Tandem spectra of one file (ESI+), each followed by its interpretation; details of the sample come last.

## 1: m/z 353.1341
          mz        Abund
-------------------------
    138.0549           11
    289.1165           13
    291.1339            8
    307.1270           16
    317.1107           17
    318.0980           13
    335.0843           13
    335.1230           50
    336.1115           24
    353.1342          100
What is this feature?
Neutral losses: H2O + NH3 to 318.0980. Tentative composition C16H21N2O7+. RT = 98 s

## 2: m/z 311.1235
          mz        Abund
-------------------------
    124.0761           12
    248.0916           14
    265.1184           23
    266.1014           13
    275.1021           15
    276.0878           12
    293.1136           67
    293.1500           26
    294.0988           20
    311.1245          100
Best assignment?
Neutral losses: NH3 to 294.0988, H2O to 293.1136, 2 H2O to 275.1021, CH2O2 to 265.1184. Peaks explained: 293.1136 C14H17N2O5+, 265.1184 C13H17N2O4+. C14H19N2O6+; most likely C14H18N2O6 as [M+H]+. No structure assigned. Confidence 0.86. RT = 125 s

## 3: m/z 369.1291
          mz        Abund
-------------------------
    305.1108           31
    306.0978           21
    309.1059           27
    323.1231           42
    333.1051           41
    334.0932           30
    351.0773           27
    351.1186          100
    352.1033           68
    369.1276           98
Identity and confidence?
Neutral losses: NH3 to 352.1033, H2O to 351.1186, H2O + NH3 to 334.0932. RT = 77 s

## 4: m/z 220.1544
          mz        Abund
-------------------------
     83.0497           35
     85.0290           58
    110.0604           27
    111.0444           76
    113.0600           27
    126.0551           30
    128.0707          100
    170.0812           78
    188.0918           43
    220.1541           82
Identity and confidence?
Fragments: 113.0600 C6H9O2+, 111.0444 C6H7O2+, 110.0604 C6H8NO+, 85.0290 C4H5O2+, 83.0497 C5H7O+. C10H22NO4+; most likely C10H21NO4 as [M+H]+. No structure assigned. RT = 59 s

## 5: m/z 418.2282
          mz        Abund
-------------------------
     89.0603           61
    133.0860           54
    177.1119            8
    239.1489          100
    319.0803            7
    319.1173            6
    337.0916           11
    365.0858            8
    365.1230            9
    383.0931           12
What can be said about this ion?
Low-mass fragments fit 133.0860 C6H13O3+, 89.0603 C4H9O2+. Tentative formulas, best first: C16H36NO11+, score 0.23. RT = 142 s

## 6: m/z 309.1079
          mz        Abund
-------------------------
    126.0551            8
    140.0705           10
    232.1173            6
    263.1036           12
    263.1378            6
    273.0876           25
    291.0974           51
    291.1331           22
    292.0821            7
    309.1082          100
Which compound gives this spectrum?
Neutral losses: NH3 to 292.0821, H2O to 291.0974, 2 H2O to 273.0876, CH2O2 to 263.1036. C14H17N2O6+; most likely C14H16N2O6 as [M+H]+. No structure assigned. Confidence 0.80. RT = 88 s

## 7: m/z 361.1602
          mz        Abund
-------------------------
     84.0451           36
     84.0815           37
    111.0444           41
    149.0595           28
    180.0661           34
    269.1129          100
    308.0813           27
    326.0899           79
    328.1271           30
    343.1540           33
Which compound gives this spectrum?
Low-mass fragments fit 111.0444 C6H7O2+, 84.0815 C5H10N+, 84.0451 C4H6NO+. RT = 63 s

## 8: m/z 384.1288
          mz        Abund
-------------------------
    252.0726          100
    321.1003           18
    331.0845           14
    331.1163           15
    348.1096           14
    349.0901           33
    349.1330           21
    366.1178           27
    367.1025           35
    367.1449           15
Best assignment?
Neutral losses: NH3 to 367.1025, 2 H2O to 348.1096. Assigned ions: 367.1025 C17H19O9+, 252.0726 C8H14NO8+. Composition C17H22NO9+; not identified further. RT = 125 s

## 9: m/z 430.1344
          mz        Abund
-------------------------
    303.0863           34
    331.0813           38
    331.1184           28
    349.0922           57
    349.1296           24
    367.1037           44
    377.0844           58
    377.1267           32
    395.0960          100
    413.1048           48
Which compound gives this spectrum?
Assigned ions: 367.1037 C17H19O9+, 349.0922 C17H17O8+, 331.0813 C17H15O7+, 303.0863 C16H15O6+. C18H24NO11+; most likely C18H20O11 as [M+NH4]+. No structure assigned. RT = 111 s

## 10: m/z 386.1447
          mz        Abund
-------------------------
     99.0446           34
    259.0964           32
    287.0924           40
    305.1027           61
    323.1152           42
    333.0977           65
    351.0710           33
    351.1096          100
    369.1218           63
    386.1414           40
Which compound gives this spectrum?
Neutral losses: H2O + NH3 to 351.1096. Composition C17H24NO9+; not identified further. Confidence 1.00. RT = 123 s

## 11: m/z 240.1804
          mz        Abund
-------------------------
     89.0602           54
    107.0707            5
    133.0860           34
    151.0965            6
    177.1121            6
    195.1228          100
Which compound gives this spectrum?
Neutral losses: C2H7N to 195.1228. Assigned ions: 195.1228 C8H19O5+, 177.1121 C8H17O4+, 89.0602 C4H9O2+. [M+NH4]+ of C10H22O5, probably 3,6,9,12-Tetraoxatetradecan-1-ol, CCOCCOCCOCCOCCO. Class: Organooxygen compounds. Confidence 0.73. RT = 85 s.
Structure candidates for C10H22O5 [M+NH4]+, most likely first: 3,6,9,12-Tetraoxatetradecan-1-ol, CCOCCOCCOCCOCCO (0.73); not listed (0.27)

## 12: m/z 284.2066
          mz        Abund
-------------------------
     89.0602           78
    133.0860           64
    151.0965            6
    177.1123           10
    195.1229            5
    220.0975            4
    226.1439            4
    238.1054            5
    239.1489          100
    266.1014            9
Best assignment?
Neutral losses: C2H7N to 239.1489. Tentatively 3,6,9,12,15-Pentaoxaheptadecan-1-ol, CCOCCOCCOCCOCCOCCO (C12H26O6, [M+NH4]+). Class: Organooxygen compounds. Confidence 0.52. RT = 98 s.
Structure candidates for C12H26O6 [M+NH4]+, most likely first: 3,6,9,12,15-Pentaoxaheptadecan-1-ol, CCOCCOCCOCCOCCOCCO (0.52); not listed (0.48)

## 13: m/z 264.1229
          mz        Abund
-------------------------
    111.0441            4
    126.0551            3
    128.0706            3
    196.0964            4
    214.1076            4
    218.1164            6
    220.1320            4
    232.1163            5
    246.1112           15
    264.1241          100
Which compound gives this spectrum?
Composition C14H18NO4+; not identified further. Confidence 1.00. RT = 99 s

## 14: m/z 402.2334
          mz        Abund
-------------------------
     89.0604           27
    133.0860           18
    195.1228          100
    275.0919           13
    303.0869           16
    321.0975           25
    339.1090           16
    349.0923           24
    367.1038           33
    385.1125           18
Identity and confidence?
Tentative composition C16H36NO10+. This spectrum alone may not be enough to confirm it. Some main peaks are unassigned, so the spectrum may be mixed. RT = 101 s

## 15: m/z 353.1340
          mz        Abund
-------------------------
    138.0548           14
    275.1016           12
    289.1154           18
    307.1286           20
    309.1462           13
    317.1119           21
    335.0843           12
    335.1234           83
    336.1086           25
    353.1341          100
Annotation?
Neutral losses: NH3 to 336.1086, H2O to 335.1234, CO2 to 309.1462, CH2O2 to 307.1286. Tentative composition C16H21N2O7+. RT = 128 s

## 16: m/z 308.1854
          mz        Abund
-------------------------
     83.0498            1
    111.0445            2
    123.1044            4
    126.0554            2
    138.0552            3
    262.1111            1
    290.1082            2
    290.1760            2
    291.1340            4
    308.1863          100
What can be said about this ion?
Neutral losses: H2O to 290.1760. Tentative composition C17H26NO4+. Confidence 0.57. RT = 78 s

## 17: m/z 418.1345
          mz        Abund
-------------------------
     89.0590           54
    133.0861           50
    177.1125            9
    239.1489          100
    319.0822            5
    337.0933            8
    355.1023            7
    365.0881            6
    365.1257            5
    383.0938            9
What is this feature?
Tentative composition C17H24NO11+. A better scan would help confirm this. Confidence 0.83. RT = 126 s

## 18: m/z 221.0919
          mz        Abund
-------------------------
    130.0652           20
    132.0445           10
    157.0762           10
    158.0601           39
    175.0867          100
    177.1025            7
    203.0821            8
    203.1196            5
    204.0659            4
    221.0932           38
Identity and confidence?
Neutral losses: CH2O2 to 175.0867, CH2O2 + H2O to 157.0762. Main product ions: 175.0867 C10H11N2O+, 158.0601 C10H8NO+, 130.0652 C9H8N+. Tentatively Oxindolylalanine, NC(CC1C(=O)Nc2ccccc21)C(=O)O (C11H12N2O3, [M+H]+). Confidence 0.63. RT = 93 s.
Structure candidates for C11H12N2O3 [M+H]+, most likely first: Oxindolylalanine, NC(CC1C(=O)Nc2ccccc21)C(=O)O (0.63); O=C(O)C1CC2c3ccccc3NOC2N1 (0.04); 2-(3-amino-2-oxo-3,4-dihydro-1H-quinolin-4-yl)acetic acid, NC1C(=O)Nc2ccccc2C1CC(=O)O (0.04); O=C(O)C1CC2(O)c3ccccc3NC2N1 (0.03); not listed (0.26)

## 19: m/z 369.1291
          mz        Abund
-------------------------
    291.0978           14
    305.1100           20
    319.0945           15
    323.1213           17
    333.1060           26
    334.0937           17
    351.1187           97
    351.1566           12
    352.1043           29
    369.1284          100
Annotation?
Neutral losses: NH3 to 352.1043, H2O to 351.1187, H2O + NH3 to 334.0937. C16H21N2O8+; most likely C16H20N2O8 as [M+H]+. No structure assigned. A better scan would help confirm this. Confidence 0.79. RT = 115 s

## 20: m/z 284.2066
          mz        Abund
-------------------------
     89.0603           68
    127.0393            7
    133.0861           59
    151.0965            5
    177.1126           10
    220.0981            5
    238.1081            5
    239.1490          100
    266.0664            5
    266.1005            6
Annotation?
Neutral losses: C2H7N to 239.1490. C12H30NO6+; most likely C12H26O6 as [M+NH4]+. No structure assigned. Class: Organooxygen compounds. Confidence 0.90. RT = 74 s.
Structure candidates for C12H26O6 [M+NH4]+, most likely first: 3,6,9,12,15-Pentaoxaheptadecan-1-ol, CCOCCOCCOCCOCCOCCO (0.41); not listed (0.59)

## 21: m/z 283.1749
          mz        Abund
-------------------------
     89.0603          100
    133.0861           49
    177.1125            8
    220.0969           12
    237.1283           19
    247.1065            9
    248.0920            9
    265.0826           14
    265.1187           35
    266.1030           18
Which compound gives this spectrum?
Low-mass fragments fit 133.0861 C6H13O3+, 89.0603 C4H9O2+. RT = 102 s

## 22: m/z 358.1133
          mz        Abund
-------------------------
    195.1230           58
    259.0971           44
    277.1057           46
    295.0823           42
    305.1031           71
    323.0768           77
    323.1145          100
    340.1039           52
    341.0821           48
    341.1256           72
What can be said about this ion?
Neutral losses: H2O to 340.1039, H2O + NH3 to 323.0768. Tentative composition C15H20NO9+. Confidence 0.76. RT = 117 s

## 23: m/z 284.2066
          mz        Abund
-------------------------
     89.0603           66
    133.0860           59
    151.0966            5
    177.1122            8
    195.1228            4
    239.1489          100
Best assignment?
Neutral losses: C2H7N to 239.1489. Fragments: 239.1489 C10H23O6+, 89.0603 C4H9O2+. Tentatively 3,6,9,12,15-Pentaoxaheptadecan-1-ol, CCOCCOCCOCCOCCOCCO (C12H26O6, [M+NH4]+). Class: Organooxygen compounds. Confidence 0.55. RT = 134 s.
Structure candidates for C12H26O6 [M+NH4]+, most likely first: 3,6,9,12,15-Pentaoxaheptadecan-1-ol, CCOCCOCCOCCOCCOCCO (0.55); not listed (0.45)

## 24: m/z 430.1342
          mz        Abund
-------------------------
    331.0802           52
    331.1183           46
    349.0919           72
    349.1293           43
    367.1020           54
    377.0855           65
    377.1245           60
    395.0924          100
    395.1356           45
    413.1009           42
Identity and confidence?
C18H24NO11+; most likely C18H20O11 as [M+NH4]+. No structure assigned. RT = 133 s

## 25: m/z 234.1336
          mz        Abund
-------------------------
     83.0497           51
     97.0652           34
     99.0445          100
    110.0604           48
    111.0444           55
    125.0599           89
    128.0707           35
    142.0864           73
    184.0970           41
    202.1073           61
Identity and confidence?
Neutral losses: CH4O to 202.1073. [M+H]+ of C10H19NO5; a weak lead is N-(4-hydroxy-2,5-dimethoxy-6-methyloxan-3-yl)acetamide, COC1OC(C)C(OC)C(O)C1NC(C)=O or something close to it. Class: Organooxygen compounds. Confidence 0.51. RT = 82 s

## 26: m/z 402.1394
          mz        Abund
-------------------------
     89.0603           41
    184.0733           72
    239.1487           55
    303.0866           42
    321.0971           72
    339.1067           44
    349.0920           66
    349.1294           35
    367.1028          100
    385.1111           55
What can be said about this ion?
Neutral losses: H2O + NH3 to 367.1028. Low-mass fragments fit 89.0603 C4H9O2+. RT = 139 s

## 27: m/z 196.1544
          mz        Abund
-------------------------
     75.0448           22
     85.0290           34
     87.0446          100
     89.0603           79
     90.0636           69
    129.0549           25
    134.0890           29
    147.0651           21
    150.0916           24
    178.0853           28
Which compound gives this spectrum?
Tentative composition C8H22NO4+. RT = 61 s

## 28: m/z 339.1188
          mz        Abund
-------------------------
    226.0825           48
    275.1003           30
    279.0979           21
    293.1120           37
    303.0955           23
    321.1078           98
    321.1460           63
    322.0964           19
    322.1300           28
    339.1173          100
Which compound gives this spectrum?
Neutral losses: C2H4O2 to 279.0979. Composition C15H19N2O7+; not identified further. A better scan would help confirm this. RT = 127 s

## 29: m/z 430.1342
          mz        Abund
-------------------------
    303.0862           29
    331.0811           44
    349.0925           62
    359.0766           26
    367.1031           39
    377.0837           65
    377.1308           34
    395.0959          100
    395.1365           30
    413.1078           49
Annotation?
Neutral losses: NH3 to 413.1078. Peaks explained: 413.1078 C18H21O11+, 349.0925 C17H17O8+, 331.0811 C17H15O7+. C18H24NO11+; most likely C18H20O11 as [M+NH4]+. No structure assigned. Confidence 0.92. RT = 87 s

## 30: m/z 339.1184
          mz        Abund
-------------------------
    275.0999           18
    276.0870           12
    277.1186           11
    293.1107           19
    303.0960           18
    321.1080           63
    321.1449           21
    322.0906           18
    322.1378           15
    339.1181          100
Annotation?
Neutral losses: H2O to 321.1080. Peaks explained: 321.1080 C15H17N2O6+, 277.1186 C14H17N2O4+, 276.0870 C14H14NO5+. C15H19N2O7+; most likely C15H18N2O7 as [M+H]+. No structure assigned. Confidence 0.83. RT = 63 s

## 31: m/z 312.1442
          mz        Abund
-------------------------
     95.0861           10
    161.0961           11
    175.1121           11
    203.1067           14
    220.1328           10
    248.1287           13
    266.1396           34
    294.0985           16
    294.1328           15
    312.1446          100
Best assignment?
Neutral losses: CH2O2 to 266.1396, CH2O2 + H2O to 248.1287. [M+H]+ of C15H21NO6; a weak lead is Domoic acid, CC(=CC=CC(C)C(=O)O)C1CNC(C(=O)O)C1CC(=O)O or something close to it. Confidence 0.60. RT = 71 s.
Structure candidates for C15H21NO6 [M+H]+, most likely first: Domoic acid, CC(=CC=CC(C)C(=O)O)C1CNC(C(=O)O)C1CC(=O)O (0.36); not listed (0.64)

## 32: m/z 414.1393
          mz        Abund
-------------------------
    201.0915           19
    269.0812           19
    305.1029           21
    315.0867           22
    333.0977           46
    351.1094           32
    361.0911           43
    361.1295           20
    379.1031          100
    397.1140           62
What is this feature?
Neutral losses: NH3 to 397.1140, H2O + NH3 to 379.1031. C18H24NO10+; most likely C18H20O10 as [M+NH4]+. No structure assigned. Confidence 0.85. RT = 106 s

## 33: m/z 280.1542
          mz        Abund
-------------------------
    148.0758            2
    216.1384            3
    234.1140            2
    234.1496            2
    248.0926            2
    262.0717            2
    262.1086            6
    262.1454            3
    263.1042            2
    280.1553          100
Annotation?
Neutral losses: H2O to 262.1454, CH2O2 to 234.1496, C2H6O to 234.1140, CH2O2 + H2O to 216.1384. Fragments: 234.1496 C14H20NO2+, 216.1384 C14H18NO+. Composition C15H22NO4+; not identified further. Confidence 0.94. RT = 84 s

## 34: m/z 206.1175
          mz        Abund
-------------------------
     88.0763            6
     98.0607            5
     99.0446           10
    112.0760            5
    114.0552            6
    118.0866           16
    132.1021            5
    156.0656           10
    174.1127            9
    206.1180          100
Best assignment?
Tentative composition C12H16NO2+. Confidence 0.81. RT = 65 s

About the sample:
Source given for the study: environmental samples
Mass spectrometer: Q Exactive
Preparation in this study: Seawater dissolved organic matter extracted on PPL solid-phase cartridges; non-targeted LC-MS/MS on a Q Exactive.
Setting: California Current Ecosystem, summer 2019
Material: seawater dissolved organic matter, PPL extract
Extract: PPL solid-phase extraction
Title: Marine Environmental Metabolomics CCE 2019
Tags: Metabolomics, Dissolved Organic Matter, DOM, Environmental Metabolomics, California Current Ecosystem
